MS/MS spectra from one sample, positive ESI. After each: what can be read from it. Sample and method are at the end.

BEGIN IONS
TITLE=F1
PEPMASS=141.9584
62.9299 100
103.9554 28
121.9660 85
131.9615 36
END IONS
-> Likely inorganic or metal-containing ion. Estimated probability 0.80. RT 7.9 min.

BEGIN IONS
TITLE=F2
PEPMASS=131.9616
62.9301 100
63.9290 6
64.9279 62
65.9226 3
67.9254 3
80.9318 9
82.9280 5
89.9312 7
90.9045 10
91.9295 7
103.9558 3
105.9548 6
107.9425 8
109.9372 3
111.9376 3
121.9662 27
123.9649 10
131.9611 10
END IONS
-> Likely inorganic or metal-containing ion. Estimated probability 0.80. RT 8.4 min.

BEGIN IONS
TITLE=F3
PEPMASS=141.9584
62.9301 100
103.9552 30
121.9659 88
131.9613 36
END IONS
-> Likely inorganic or metal-containing ion. Estimated probability 0.80. RT 8.5 min.

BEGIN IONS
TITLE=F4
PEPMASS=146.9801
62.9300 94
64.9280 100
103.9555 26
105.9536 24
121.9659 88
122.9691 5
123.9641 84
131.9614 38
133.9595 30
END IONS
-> Likely inorganic or metal-containing ion. Estimated probability 0.80. RT 8.7 min.

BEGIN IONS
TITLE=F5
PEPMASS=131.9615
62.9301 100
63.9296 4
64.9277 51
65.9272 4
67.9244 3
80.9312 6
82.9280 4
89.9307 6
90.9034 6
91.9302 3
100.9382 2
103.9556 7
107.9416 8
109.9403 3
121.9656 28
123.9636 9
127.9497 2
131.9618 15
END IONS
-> Likely inorganic or metal-containing ion. Estimated probability 0.80. RT 8.9 min.

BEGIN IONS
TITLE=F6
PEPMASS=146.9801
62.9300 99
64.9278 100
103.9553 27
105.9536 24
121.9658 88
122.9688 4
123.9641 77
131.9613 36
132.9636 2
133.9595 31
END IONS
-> Likely inorganic or metal-containing ion. Estimated probability 0.80. RT 9.2 min.

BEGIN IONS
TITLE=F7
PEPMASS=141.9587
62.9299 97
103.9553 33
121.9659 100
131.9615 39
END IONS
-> Likely inorganic or metal-containing ion. Estimated probability 0.80. RT 9.2 min.

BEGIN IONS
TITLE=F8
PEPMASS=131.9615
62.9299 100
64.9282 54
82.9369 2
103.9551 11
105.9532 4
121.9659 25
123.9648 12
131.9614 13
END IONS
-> Likely inorganic or metal-containing ion. Estimated probability 0.80. RT 9.4 min.

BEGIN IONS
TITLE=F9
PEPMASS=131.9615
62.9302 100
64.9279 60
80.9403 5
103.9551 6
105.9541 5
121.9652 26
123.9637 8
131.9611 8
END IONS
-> Likely inorganic or metal-containing ion. Estimated probability 0.80. RT 10.0 min.

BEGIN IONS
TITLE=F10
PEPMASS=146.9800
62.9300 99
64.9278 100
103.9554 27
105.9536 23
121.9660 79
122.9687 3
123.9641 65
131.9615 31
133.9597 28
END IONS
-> Likely inorganic or metal-containing ion. Estimated probability 0.80. RT 10.2 min.

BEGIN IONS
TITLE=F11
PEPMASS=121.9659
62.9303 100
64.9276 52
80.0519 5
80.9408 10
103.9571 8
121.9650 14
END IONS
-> Likely inorganic or metal-containing ion. Estimated probability 0.80. RT 10.2 min.

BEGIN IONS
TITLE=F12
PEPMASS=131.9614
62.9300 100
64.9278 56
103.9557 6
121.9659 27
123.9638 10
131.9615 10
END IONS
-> Likely inorganic or metal-containing ion. Estimated probability 0.80. RT 10.5 min.

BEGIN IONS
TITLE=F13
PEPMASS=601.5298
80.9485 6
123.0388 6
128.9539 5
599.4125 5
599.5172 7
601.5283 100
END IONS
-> Likely inorganic or metal-containing ion. Estimated probability 0.65. RT 10.6 min.

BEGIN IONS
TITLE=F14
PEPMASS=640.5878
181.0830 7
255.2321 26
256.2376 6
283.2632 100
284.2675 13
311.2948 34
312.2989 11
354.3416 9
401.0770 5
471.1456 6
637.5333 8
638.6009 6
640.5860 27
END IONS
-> Best ion formula, uncertain: C39H78NO5+. RT 10.7 min.

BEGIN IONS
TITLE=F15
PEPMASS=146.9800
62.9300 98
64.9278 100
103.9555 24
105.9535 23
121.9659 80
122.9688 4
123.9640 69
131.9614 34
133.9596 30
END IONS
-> Likely inorganic or metal-containing ion. Estimated probability 0.80. RT 10.7 min.

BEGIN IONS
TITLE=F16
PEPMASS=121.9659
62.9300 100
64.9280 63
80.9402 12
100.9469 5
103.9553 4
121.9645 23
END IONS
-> Likely inorganic or metal-containing ion. Estimated probability 0.80. RT 10.7 min.

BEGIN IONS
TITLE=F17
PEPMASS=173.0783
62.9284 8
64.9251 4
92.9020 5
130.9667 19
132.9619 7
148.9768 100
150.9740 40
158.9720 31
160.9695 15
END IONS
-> Likely inorganic or metal-containing ion. Estimated probability 0.80. RT 10.7 min.

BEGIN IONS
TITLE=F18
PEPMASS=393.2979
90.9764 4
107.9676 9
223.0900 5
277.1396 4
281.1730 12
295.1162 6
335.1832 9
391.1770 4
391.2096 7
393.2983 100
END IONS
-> Best ion formula, uncertain: C22H42NaO4+. RT 10.8 min.

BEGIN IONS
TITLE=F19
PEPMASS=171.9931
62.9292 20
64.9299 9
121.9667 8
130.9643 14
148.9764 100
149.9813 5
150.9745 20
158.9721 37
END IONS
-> Likely inorganic or metal-containing ion. Estimated probability 0.80. RT 11.0 min.

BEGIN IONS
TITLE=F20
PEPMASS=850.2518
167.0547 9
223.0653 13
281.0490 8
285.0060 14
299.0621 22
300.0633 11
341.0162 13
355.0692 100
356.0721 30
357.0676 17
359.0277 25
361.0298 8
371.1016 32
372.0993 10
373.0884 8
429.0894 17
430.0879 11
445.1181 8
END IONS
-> Likely siloxane background ion. Estimated probability 0.95. RT 11.1 min.

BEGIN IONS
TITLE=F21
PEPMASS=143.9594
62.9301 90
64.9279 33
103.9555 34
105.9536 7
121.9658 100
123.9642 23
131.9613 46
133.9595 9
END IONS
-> Likely inorganic or metal-containing ion. Estimated probability 0.80. RT 11.1 min.

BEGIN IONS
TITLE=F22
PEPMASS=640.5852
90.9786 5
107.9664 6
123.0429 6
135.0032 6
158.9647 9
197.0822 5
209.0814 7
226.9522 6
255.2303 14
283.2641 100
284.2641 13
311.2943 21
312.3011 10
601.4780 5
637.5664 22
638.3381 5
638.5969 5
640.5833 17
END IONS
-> Best ion formula, uncertain: C39H78NO5+. RT 11.3 min.

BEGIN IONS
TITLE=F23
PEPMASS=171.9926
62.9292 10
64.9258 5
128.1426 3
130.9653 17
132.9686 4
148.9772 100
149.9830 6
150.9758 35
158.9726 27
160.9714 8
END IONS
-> Likely inorganic or metal-containing ion. Estimated probability 0.80. RT 11.5 min.

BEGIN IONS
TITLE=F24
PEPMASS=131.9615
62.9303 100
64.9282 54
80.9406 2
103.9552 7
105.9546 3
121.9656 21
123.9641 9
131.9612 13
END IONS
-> Likely inorganic or metal-containing ion. Estimated probability 0.80. RT 11.5 min.

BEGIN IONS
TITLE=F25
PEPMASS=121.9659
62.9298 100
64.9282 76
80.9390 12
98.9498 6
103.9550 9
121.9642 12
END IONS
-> Likely inorganic or metal-containing ion. Estimated probability 0.80. RT 11.8 min.

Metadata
Source given for the study: food metagenome
Acquired on: maXis
Preparation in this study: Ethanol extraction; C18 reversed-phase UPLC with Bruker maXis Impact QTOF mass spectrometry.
Method: C18 RP-UPLC, Bruker maXis Impact QTOF
Extract: ethanol
Material: food
Dataset: ONR - Human Diet - QTOF
Tags: food
